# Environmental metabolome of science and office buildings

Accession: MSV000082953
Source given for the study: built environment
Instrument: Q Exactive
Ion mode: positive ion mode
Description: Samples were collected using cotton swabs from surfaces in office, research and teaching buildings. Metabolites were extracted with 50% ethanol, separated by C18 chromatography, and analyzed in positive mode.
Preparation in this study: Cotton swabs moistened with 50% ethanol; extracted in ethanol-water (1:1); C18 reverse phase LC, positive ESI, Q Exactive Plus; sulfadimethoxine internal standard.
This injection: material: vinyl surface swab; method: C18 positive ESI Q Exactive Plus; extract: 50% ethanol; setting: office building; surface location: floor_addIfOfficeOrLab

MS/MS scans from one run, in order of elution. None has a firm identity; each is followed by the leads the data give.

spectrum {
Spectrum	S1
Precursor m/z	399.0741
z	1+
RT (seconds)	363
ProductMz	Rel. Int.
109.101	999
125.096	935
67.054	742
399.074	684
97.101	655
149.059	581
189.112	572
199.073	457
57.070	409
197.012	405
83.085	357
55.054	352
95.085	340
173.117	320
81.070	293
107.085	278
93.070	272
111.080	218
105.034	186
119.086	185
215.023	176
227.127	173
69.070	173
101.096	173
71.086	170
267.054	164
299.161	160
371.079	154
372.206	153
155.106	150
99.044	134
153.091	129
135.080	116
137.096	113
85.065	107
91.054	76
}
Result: Losses from the precursor: CO to 371.079. Fragments with one fitting formula: 173.117 C9H17O3+, 155.106 C9H15O2+, 137.096 C9H13O+, 135.080 C9H11O+, 125.096 C8H13O+, 119.086 C9H11+, 111.080 C7H11O+, 109.101 C8H13+, 107.085 C8H11+, 101.096 C6H13O+, 99.044 C5H7O2+, 97.101 C7H13+, 95.085 C7H11+, 93.070 C7H9+, 91.054 C7H7+, 85.065 C5H9O+, 83.085 C6H11+, 81.070 C6H9+, 71.086 C5H11+, 69.070 C5H9+, 67.054 C5H7+, 57.070 C4H9+, 55.054 C4H7+.

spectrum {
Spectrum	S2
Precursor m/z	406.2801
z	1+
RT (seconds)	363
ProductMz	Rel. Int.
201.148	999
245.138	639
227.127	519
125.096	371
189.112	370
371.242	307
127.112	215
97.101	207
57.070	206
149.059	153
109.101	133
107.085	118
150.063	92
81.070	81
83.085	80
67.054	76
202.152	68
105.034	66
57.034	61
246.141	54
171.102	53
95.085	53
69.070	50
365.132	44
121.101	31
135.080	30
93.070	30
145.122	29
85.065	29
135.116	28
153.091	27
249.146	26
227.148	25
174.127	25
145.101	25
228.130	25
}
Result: Ion formula probably C20H40NO7+.
Peaks: m/z 371.242 C20H35O6+ (loss of H2O + NH3); m/z 245.138 C12H21O5+; m/z 201.148 C11H21O3+; m/z 189.112 C9H17O4+; m/z 171.102 C9H15O3+; m/z 149.059 C9H9O2+; m/z 127.112 C8H15O+; m/z 125.096 C8H13O+; m/z 109.101 C8H13+; m/z 107.085 C8H11+; m/z 105.034 C7H5O+; m/z 97.101 C7H13+; m/z 95.085 C7H11+; m/z 83.085 C6H11+; m/z 81.070 C6H9+; m/z 69.070 C5H9+; m/z 67.054 C5H7+; m/z 57.070 C4H9+; m/z 57.034 C3H5O+

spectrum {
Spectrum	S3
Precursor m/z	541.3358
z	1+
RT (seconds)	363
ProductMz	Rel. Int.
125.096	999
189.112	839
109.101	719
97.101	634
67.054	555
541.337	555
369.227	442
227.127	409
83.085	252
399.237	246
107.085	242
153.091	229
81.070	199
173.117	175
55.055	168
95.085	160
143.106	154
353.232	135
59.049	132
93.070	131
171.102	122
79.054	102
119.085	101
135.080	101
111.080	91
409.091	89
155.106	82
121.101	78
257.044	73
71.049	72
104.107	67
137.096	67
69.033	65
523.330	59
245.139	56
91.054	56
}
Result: Ion formula probably C29H49O9+. This scan alone may not settle the call.
Peaks: m/z 541.337 C29H49O9+ (precursor); m/z 399.237 C21H35O7+; m/z 369.227 C20H33O6+; m/z 353.232 C20H33O5+; m/z 257.044 C14H9O5+; m/z 227.127 C12H19O4+; m/z 189.112 C9H17O4+; m/z 173.117 C9H17O3+; m/z 171.102 C9H15O3+; m/z 155.106 C9H15O2+; m/z 153.091 C9H13O2+; m/z 143.106 C8H15O2+; m/z 137.096 C9H13O+; m/z 135.080 C9H11O+; m/z 125.096 C8H13O+; m/z 121.101 C9H13+; m/z 119.085 C9H11+; m/z 111.080 C7H11O+; m/z 109.101 C8H13+; m/z 107.085 C8H11+; m/z 97.101 C7H13+; m/z 95.085 C7H11+; m/z 93.070 C7H9+; m/z 91.054 C7H7+; m/z 83.085 C6H11+; m/z 81.070 C6H9+; m/z 79.054 C6H7+; m/z 71.049 C4H7O+; m/z 69.033 C4H5O+; m/z 67.054 C5H7+; m/z 59.049 C3H7O+; m/z 55.055 C4H7+

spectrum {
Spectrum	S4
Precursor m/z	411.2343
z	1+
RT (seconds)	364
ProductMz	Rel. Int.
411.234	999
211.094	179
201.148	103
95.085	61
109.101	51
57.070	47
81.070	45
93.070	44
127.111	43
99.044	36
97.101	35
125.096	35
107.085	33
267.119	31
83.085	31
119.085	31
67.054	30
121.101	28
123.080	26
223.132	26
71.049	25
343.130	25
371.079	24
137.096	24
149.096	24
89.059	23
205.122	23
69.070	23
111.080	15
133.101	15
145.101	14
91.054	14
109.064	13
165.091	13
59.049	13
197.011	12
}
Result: Ion formula probably C20H36NaO7+.
Peaks: m/z 411.234 C20H36NaO7+ (precursor); m/z 267.119 C12H20NaO5+; m/z 223.132 C13H19O3+; m/z 211.094 C9H16NaO4+; m/z 205.122 C13H17O2+; m/z 201.148 C11H21O3+; m/z 165.091 C10H13O2+; m/z 149.096 C10H13O+; m/z 145.101 C11H13+; m/z 137.096 C9H13O+; m/z 133.101 C10H13+; m/z 127.111 C8H15O+; m/z 125.096 C8H13O+; m/z 123.080 C8H11O+; m/z 121.101 C9H13+; m/z 119.085 C9H11+; m/z 111.080 C7H11O+; m/z 109.101 C8H13+; m/z 109.064 C7H9O+; m/z 107.085 C8H11+; m/z 99.044 C5H7O2+; m/z 97.101 C7H13+; m/z 95.085 C7H11+; m/z 93.070 C7H9+; m/z 91.054 C7H7+; m/z 89.059 C4H9O2+; m/z 83.085 C6H11+; m/z 81.070 C6H9+; m/z 71.049 C4H7O+; m/z 69.070 C5H9+; m/z 67.054 C5H7+; m/z 59.049 C3H7O+; m/z 57.070 C4H9+

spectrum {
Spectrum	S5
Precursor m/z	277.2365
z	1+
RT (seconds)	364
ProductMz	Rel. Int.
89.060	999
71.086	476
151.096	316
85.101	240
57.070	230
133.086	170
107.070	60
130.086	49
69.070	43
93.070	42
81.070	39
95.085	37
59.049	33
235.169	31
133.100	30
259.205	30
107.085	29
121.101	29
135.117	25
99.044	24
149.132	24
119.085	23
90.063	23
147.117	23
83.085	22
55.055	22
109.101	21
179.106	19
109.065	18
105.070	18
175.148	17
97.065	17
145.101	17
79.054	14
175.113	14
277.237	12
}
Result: Tentatively 2-[2-(2-nonoxyethoxy)ethoxy]ethanol, CCCCCCCCCOCCOCCOCCO (C15H32O4, [M+H]+). Likely class: Organooxygen compounds.
Peaks: m/z 277.237 C15H33O4+ (precursor); m/z 151.096 C6H15O4+; m/z 107.070 C4H11O3+; m/z 93.070 C7H9+; m/z 85.101 C6H13+; m/z 71.086 C5H11+; m/z 69.070 C5H9+; m/z 57.070 C4H9+
Possible structures for C15H32O4 [M+H]+ (probability): 62% 2-[2-(2-nonoxyethoxy)ethoxy]ethanol, CCCCCCCCCOCCOCCOCCO; 38% something else

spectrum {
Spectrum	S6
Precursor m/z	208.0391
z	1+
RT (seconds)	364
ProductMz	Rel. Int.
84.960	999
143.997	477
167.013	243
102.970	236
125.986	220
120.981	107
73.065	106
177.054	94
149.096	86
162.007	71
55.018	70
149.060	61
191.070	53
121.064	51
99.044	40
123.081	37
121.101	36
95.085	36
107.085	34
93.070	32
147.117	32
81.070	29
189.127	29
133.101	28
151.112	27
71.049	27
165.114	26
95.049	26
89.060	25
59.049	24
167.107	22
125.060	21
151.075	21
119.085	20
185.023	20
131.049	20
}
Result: Likely calcium adduct ion: CaC7H10N3O2+. This scan alone may not settle the call.

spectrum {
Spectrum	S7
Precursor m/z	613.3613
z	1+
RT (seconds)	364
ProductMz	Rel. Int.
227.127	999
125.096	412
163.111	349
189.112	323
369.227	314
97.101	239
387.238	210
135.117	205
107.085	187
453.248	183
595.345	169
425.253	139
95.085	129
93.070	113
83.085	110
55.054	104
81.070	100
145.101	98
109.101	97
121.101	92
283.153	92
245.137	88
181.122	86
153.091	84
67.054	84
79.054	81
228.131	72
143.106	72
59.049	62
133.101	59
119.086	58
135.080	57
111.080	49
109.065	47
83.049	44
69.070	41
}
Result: Fragments with one fitting formula: 163.111 C11H15O+, 145.101 C11H13+, 143.106 C8H15O2+, 135.117 C10H15+, 135.080 C9H11O+, 133.101 C10H13+, 125.096 C8H13O+, 121.101 C9H13+, 119.086 C9H11+, 109.101 C8H13+, 107.085 C8H11+, 97.101 C7H13+, 95.085 C7H11+, 93.070 C7H9+, 83.085 C6H11+, 81.070 C6H9+, 79.054 C6H7+, 67.054 C5H7+, 59.049 C3H7O+, 55.054 C4H7+.

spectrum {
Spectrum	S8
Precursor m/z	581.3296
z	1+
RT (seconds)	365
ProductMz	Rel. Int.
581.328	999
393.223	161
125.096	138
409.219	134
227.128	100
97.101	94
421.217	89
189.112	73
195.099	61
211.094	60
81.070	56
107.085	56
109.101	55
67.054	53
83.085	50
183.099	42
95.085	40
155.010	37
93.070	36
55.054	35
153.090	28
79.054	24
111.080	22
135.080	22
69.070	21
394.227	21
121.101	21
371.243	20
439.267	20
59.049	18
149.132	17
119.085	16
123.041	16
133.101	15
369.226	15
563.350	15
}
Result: Ion formula probably C29H50NaO10+.
Peaks: m/z 581.328 C29H50NaO10+ (precursor); m/z 439.267 C22H40NaO7+; m/z 409.219 C20H34NaO7+; m/z 393.223 C20H34NaO6+; m/z 371.243 C20H35O6+; m/z 369.226 C20H33O6+; m/z 227.128 C12H19O4+; m/z 211.094 C9H16NaO4+; m/z 195.099 C9H16NaO3+; m/z 189.112 C9H17O4+; m/z 183.099 C8H16NaO3+; m/z 153.090 C9H13O2+; m/z 149.132 C11H17+; m/z 135.080 C9H11O+; m/z 133.101 C10H13+; m/z 125.096 C8H13O+; m/z 123.041 C5H8NaO2+; m/z 121.101 C9H13+; m/z 119.085 C9H11+; m/z 111.080 C7H11O+; m/z 109.101 C8H13+; m/z 107.085 C8H11+; m/z 97.101 C7H13+; m/z 95.085 C7H11+; m/z 93.070 C7H9+; m/z 83.085 C6H11+; m/z 81.070 C6H9+; m/z 79.054 C6H7+; m/z 69.070 C5H9+; m/z 67.054 C5H7+; m/z 59.049 C3H7O+; m/z 55.054 C4H7+

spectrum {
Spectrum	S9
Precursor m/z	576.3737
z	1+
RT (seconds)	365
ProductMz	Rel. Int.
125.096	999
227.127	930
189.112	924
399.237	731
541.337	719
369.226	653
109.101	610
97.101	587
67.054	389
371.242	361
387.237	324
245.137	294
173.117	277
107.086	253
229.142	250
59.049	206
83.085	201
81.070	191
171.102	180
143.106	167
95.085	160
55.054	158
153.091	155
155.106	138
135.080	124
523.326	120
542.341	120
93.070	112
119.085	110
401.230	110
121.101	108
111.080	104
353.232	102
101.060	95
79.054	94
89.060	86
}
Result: Ion formula probably C29H54NO10+.
Peaks: m/z 541.337 C29H49O9+ (loss of H2O + NH3); m/z 523.326 C29H47O8+ (loss of 2 H2O + NH3); m/z 399.237 C21H35O7+; m/z 387.237 C20H35O7+; m/z 371.242 C20H35O6+; m/z 369.226 C20H33O6+; m/z 353.232 C20H33O5+; m/z 245.137 C12H21O5+; m/z 229.142 C12H21O4+; m/z 227.127 C12H19O4+; m/z 189.112 C9H17O4+; m/z 173.117 C9H17O3+; m/z 171.102 C9H15O3+; m/z 155.106 C9H15O2+; m/z 153.091 C9H13O2+; m/z 143.106 C8H15O2+; m/z 135.080 C9H11O+; m/z 125.096 C8H13O+; m/z 121.101 C9H13+; m/z 119.085 C9H11+; m/z 111.080 C7H11O+; m/z 109.101 C8H13+; m/z 107.086 C8H11+; m/z 101.060 C5H9O2+; m/z 97.101 C7H13+; m/z 95.085 C7H11+; m/z 93.070 C7H9+; m/z 89.060 C4H9O2+; m/z 83.085 C6H11+; m/z 81.070 C6H9+; m/z 79.054 C6H7+; m/z 67.054 C5H7+; m/z 59.049 C3H7O+; m/z 55.054 C4H7+

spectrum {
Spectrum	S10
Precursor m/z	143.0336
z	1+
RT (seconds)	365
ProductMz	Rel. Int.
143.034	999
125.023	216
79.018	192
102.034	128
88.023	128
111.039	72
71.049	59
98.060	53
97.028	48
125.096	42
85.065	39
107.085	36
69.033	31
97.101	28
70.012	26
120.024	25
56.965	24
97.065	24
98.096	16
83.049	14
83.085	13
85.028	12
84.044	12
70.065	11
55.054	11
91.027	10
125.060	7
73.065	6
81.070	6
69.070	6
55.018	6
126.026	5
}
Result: C6H7O4+; most likely C6H6O4 as [M+H]+. No structure assigned.

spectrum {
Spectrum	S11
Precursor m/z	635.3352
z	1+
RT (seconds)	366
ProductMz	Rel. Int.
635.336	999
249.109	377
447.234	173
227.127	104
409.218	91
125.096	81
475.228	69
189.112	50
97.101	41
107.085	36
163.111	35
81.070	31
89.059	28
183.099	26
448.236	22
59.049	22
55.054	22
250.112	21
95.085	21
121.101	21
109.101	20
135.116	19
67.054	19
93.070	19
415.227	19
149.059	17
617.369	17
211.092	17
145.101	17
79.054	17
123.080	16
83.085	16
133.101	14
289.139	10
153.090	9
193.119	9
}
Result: Fragments with one fitting formula: 125.096 C8H13O+, 121.101 C9H13+, 109.101 C8H13+, 107.085 C8H11+, 97.101 C7H13+, 95.085 C7H11+, 93.070 C7H9+, 89.059 C4H9O2+, 81.070 C6H9+, 67.054 C5H7+, 59.049 C3H7O+, 55.054 C4H7+.

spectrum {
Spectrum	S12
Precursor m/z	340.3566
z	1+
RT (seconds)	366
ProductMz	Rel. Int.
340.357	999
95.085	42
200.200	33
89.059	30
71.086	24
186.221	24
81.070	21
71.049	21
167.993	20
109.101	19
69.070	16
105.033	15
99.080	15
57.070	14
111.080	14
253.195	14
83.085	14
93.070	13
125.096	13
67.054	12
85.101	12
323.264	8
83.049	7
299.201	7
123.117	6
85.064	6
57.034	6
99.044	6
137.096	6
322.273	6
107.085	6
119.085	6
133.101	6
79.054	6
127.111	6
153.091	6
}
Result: C22H46NO+; most likely C22H45NO as [M+H]+. No structure assigned.
Peaks: m/z 340.357 C22H46NO+ (precursor); m/z 200.200 C12H26NO+; m/z 186.221 C12H28N+; m/z 127.111 C8H15O+; m/z 125.096 C8H13O+; m/z 123.117 C9H15+; m/z 111.080 C7H11O+; m/z 109.101 C8H13+; m/z 107.085 C8H11+; m/z 99.080 C6H11O+; m/z 95.085 C7H11+; m/z 93.070 C7H9+; m/z 85.101 C6H13+; m/z 85.064 C5H9O+; m/z 83.085 C6H11+; m/z 83.049 C5H7O+; m/z 81.070 C6H9+; m/z 79.054 C6H7+; m/z 71.086 C5H11+; m/z 71.049 C4H7O+; m/z 69.070 C5H9+; m/z 67.054 C5H7+; m/z 57.070 C4H9+; m/z 57.034 C3H5O+

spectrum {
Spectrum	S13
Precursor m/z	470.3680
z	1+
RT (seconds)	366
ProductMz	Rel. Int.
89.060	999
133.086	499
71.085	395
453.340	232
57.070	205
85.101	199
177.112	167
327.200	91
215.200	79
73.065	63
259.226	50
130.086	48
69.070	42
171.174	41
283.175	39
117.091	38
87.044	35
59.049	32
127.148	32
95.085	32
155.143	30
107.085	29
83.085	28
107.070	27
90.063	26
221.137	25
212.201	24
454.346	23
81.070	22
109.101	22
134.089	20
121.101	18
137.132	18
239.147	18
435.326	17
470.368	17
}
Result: [M+NH4]+ of C23H48O8; a weak lead is CCCCCCCCCOCCOCCOCCOCCOCCOCCOCCO or something close to it. Likely class: Organooxygen compounds.
Peaks: m/z 470.368 C23H52NO8+ (precursor); m/z 453.340 C23H49O8+ (loss of NH3); m/z 327.200 C14H31O8+; m/z 215.200 C13H27O2+; m/z 177.112 C8H17O4+; m/z 171.174 C11H23O+; m/z 133.086 C6H13O3+; m/z 89.060 C4H9O2+; m/z 85.101 C6H13+; m/z 73.065 C4H9O+; m/z 71.085 C5H11+; m/z 69.070 C5H9+; m/z 57.070 C4H9+
Possible structures for C23H48O8 [M+NH4]+ (probability): 39% CCCCCCCCCOCCOCCOCCOCCOCCOCCOCCO; 61% something else

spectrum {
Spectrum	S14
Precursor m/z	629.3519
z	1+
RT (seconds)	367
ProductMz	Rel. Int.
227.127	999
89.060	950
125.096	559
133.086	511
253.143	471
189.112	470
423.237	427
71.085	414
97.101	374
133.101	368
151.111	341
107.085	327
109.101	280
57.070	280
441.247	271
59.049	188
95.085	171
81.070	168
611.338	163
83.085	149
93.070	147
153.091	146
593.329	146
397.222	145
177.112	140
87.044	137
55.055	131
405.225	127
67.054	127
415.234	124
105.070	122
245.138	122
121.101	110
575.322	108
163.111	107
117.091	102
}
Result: C32H53O12+; most likely C32H52O12 as [M+H]+. No structure assigned.
Peaks: m/z 575.322 C32H47O9+ (loss of 3 H2O); m/z 441.247 C23H37O8+; m/z 423.237 C23H35O7+; m/z 405.225 C23H33O6+; m/z 397.222 C21H33O7+; m/z 253.143 C14H21O4+; m/z 245.138 C12H21O5+; m/z 227.127 C12H19O4+; m/z 189.112 C9H17O4+; m/z 177.112 C8H17O4+; m/z 163.111 C11H15O+; m/z 153.091 C9H13O2+; m/z 151.111 C10H15O+; m/z 133.101 C10H13+; m/z 133.086 C6H13O3+; m/z 125.096 C8H13O+; m/z 121.101 C9H13+; m/z 117.091 C6H13O2+; m/z 109.101 C8H13+; m/z 107.085 C8H11+; m/z 105.070 C8H9+; m/z 97.101 C7H13+; m/z 95.085 C7H11+; m/z 93.070 C7H9+; m/z 89.060 C4H9O2+; m/z 87.044 C4H7O2+; m/z 83.085 C6H11+; m/z 81.070 C6H9+; m/z 71.085 C5H11+; m/z 67.054 C5H7+; m/z 59.049 C3H7O+; m/z 57.070 C4H9+; m/z 55.055 C4H7+

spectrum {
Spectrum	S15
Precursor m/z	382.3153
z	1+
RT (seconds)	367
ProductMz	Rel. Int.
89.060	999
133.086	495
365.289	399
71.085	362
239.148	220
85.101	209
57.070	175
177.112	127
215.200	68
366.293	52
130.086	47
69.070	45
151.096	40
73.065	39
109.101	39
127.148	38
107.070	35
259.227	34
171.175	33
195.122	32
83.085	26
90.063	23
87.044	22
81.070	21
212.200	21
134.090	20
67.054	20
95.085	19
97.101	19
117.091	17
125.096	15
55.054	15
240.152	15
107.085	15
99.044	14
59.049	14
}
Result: [M+NH4]+ of C19H40O6; a weak lead is 3,6,9,12,15-Pentaoxatetracosan-1-ol, CCCCCCCCCOCCOCCOCCOCCOCCO or something close to it. Likely class: Organooxygen compounds.
Peaks: m/z 365.289 C19H41O6+ (loss of NH3); m/z 239.148 C10H23O6+; m/z 177.112 C8H17O4+; m/z 151.096 C6H15O4+; m/z 133.086 C6H13O3+; m/z 89.060 C4H9O2+; m/z 85.101 C6H13+; m/z 71.085 C5H11+; m/z 69.070 C5H9+; m/z 57.070 C4H9+
Possible structures for C19H40O6 [M+NH4]+ (probability): 31% 3,6,9,12,15-Pentaoxatetracosan-1-ol, CCCCCCCCCOCCOCCOCCOCCOCCO; 6% CC(C)CCCCCCOCCOCCOCCOCCOCCO; 5% CCC(C)CCCCCOCCOCCOCCOCCOCCO; 58% something else

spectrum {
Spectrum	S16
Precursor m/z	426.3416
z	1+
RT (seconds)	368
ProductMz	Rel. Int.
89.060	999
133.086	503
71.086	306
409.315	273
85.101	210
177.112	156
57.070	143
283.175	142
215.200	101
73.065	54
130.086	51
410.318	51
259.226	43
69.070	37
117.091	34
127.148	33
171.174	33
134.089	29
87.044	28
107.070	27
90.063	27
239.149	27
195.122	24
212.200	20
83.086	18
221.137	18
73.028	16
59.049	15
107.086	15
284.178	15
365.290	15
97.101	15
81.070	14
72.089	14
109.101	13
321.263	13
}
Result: [M+NH4]+ of C21H44O7; a weak lead is CCCCCCCCCOCCOCCOCCOCCOCCOCCO or something close to it. Likely class: Organooxygen compounds.
Peaks: m/z 409.315 C21H45O7+ (loss of NH3); m/z 283.175 C12H27O7+; m/z 215.200 C13H27O2+; m/z 177.112 C8H17O4+; m/z 133.086 C6H13O3+; m/z 89.060 C4H9O2+; m/z 85.101 C6H13+; m/z 73.065 C4H9O+; m/z 71.086 C5H11+; m/z 57.070 C4H9+
Possible structures for C21H44O7 [M+NH4]+ (probability): 37% CCCCCCCCCOCCOCCOCCOCCOCCOCCO; 4% CC(C)CCCCCCOCCOCCOCCOCCOCCOCCO (in silico); 59% something else
